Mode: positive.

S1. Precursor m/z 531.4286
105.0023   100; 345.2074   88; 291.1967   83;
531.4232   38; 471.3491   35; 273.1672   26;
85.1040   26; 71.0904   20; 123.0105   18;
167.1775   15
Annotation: Formula: undetermined. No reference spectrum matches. Retention time: 39.6 min.

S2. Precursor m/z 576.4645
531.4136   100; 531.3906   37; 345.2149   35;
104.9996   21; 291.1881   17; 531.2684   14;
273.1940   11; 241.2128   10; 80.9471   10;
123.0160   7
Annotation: Tentative composition C32H66NO5S+. The call may need more than this one scan. Retention time: 39.7 min.

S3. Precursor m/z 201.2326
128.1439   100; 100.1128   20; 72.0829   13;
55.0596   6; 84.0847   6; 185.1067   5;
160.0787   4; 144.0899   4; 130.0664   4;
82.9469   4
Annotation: Ion formula C12H29N2+; adduct and structure open. This scan alone may not settle the call. Retention time: 39.7 min.
Annotated peaks: 128.1439: C8H18N+ (loss of C4H11N); 100.1128: C6H14N+

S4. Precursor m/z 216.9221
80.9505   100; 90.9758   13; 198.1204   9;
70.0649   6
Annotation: Tentative composition C5H4Cl3O3+. Retention time: 39.7 min.

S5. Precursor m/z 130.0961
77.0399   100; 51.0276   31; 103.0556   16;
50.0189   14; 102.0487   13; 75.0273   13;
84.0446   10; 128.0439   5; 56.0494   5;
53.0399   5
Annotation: By mass alone: 84.0446 C4H6NO+, 56.0494 C3H6N+. Formula: undetermined. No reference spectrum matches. Retention time: 39.8 min.

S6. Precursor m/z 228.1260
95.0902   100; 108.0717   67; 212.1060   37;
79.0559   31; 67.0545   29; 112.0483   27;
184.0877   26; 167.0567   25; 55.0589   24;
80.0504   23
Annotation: By mass alone: 80.0504 C5H6N+, 67.0545 C5H7+. Formula: undetermined. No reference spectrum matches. Retention time: 40.0 min.

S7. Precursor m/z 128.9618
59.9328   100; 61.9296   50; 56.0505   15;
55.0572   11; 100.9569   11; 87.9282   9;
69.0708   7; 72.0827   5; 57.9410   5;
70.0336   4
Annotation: Formula: undetermined. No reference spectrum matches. Retention time: 40.0 min.

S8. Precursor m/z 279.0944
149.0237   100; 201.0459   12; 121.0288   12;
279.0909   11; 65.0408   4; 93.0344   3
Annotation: Ion formula C18H16OP+; adduct and structure open. Much of the strong signal is not assigned to this ion. Retention time: 40.4 min.

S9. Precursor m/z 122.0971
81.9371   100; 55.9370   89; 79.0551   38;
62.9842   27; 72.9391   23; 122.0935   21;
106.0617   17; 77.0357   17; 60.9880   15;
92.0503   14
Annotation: Ion C8H12N+, likely [M+H]+ of C8H11N; structure open. Much of the strong signal is not assigned to this ion. Retention time: 40.4 min.

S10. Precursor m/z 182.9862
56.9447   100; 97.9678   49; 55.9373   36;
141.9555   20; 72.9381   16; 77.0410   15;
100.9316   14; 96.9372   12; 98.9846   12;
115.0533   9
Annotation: Reads as inorganic or metal-containing ion. Retention time: 40.4 min.

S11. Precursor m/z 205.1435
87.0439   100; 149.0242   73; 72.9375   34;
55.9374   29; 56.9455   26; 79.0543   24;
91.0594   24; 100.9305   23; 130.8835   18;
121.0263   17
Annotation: Ion C10H21O4+, likely [M+H]+ of C10H20O4; structure open. Much of the strong signal is not assigned to this ion. Retention time: 40.5 min.

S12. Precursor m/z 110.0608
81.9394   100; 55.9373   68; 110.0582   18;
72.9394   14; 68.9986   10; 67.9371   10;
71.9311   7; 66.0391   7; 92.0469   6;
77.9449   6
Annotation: Tentative composition C6H8NO+. Another ion of the same compound would help confirm this. Much of the strong signal is not assigned to this ion. Retention time: 40.5 min.

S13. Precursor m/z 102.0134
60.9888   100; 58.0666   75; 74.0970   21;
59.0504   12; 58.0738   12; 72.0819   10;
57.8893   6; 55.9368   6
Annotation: Formula: undetermined. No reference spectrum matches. Retention time: 40.5 min.

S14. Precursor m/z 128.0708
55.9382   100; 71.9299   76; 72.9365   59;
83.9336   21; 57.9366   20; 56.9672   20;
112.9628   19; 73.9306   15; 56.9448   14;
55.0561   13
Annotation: Tentative composition C6H10NO2+. Much of the strong signal is not assigned to this ion. Retention time: 40.5 min.

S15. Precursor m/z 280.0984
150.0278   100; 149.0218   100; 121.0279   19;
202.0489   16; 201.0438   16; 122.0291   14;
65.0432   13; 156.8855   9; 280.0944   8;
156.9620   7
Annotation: Tentative composition C17H14NO3+. Much of the strong signal is not assigned to this ion. Retention time: 40.5 min.

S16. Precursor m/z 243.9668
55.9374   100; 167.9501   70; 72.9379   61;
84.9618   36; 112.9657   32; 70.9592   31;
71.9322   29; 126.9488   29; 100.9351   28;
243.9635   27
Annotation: Formula: undetermined. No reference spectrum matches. Retention time: 40.6 min.

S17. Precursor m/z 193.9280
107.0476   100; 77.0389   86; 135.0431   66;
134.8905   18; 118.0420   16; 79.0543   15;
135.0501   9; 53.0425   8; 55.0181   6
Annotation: Formula: undetermined. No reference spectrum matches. Retention time: 40.6 min.

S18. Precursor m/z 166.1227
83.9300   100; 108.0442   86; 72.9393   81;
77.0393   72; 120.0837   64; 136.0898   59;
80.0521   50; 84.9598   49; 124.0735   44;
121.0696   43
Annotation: By mass alone: 77.0393 C6H5+. Formula: undetermined. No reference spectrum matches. Retention time: 40.7 min.

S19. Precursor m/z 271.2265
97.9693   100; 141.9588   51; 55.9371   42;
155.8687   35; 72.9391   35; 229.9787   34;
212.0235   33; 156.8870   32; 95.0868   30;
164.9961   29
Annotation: Tentative composition C16H31O3+. Much of the strong signal is not assigned to this ion. Retention time: 40.9 min.

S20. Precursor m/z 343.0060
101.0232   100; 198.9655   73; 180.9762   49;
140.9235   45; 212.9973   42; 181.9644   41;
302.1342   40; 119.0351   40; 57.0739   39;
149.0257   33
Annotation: By mass alone: 101.0232 C4H5O3+. Formula: undetermined. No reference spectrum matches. Retention time: 41.2 min.

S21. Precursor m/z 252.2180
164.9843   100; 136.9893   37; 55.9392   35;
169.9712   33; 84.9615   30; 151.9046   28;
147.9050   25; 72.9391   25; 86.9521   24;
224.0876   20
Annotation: Formula: undetermined. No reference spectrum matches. Retention time: 41.2 min.

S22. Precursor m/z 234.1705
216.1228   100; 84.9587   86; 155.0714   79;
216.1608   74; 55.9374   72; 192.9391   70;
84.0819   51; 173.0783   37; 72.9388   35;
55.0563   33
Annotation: Neutral losses: H2O to 216.1608. By mass alone: 84.0819 C5H10N+. Formula: undetermined. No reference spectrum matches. Retention time: 41.5 min.

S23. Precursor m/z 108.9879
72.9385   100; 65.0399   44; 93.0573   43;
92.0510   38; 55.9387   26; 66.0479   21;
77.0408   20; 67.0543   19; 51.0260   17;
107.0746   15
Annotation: Formula: undetermined. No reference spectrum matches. Retention time: 41.6 min.

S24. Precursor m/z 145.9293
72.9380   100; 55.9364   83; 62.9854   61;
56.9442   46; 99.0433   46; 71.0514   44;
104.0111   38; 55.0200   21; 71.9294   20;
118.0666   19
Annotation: Neutral losses: C2H2O3 to 71.9294. Formula: undetermined. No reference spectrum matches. Retention time: 43.1 min.

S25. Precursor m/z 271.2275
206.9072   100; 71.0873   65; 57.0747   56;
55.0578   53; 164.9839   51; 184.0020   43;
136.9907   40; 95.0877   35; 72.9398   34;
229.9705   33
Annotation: Formula: undetermined. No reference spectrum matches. Retention time: 43.6 min.

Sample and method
Source given for the study: vinegar
Mass spectrometer: Agilent 5977B,  TripleTOF5600
Material: commercial vinegar
Data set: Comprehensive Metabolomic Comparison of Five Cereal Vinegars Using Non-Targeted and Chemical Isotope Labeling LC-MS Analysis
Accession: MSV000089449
